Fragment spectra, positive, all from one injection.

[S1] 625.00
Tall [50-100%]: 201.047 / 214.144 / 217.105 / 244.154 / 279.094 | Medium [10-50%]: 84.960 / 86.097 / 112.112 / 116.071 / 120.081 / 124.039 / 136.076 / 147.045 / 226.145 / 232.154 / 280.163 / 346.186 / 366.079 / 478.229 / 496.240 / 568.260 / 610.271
Reads as inorganic or metal-containing ion. This scan alone may not settle the call. Eluted at 2.4 min.

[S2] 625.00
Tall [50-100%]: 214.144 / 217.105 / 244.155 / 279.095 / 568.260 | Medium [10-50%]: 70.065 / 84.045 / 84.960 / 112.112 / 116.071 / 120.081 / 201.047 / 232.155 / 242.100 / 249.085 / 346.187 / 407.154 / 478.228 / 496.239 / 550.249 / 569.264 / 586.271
Reads as inorganic or metal-containing ion. This scan alone may not settle the call. Eluted at 2.3 min.

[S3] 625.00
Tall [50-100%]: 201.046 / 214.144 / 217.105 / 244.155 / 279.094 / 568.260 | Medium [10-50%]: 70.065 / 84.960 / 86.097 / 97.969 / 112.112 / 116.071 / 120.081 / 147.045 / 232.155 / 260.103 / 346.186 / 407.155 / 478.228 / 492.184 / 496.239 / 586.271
Reads as inorganic or metal-containing ion. This scan alone may not settle the call. Eluted at 2.3 min.

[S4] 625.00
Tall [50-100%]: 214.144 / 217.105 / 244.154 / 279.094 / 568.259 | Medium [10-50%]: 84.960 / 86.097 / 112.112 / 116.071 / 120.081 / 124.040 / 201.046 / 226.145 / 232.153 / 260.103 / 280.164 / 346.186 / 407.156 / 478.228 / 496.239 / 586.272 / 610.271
Reads as inorganic or metal-containing ion. This scan alone may not settle the call. Eluted at 2.3 min.

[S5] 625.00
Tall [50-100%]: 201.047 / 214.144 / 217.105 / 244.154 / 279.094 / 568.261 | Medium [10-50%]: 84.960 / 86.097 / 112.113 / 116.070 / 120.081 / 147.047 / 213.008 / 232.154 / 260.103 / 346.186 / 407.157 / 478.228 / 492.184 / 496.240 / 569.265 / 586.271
Reads as inorganic or metal-containing ion. This scan alone may not settle the call. Eluted at 2.3 min.

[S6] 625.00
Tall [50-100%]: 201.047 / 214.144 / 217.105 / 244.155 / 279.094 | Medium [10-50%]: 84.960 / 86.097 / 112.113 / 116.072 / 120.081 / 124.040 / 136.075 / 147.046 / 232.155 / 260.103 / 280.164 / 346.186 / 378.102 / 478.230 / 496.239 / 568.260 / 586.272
Reads as inorganic or metal-containing ion. This scan alone may not settle the call. Eluted at 2.3 min.

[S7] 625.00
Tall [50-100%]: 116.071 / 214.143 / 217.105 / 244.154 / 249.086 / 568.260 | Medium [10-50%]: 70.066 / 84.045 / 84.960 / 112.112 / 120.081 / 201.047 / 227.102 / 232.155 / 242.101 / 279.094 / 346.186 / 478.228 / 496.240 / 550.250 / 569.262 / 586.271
Reads as inorganic or metal-containing ion. This scan alone may not settle the call. Eluted at 2.3 min.

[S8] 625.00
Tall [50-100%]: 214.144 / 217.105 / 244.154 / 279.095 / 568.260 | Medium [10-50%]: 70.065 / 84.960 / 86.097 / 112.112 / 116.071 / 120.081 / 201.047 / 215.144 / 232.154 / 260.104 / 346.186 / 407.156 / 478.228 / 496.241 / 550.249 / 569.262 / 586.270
Reads as inorganic or metal-containing ion. This scan alone may not settle the call. Eluted at 2.3 min.

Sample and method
Source given for the study: cover crops
Setting: hydroponic
Material: root exudate
Method: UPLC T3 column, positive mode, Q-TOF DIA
Title: CoverCrop RootExudates LCMS/MS DIA
Keywords: cover crops, root exudates
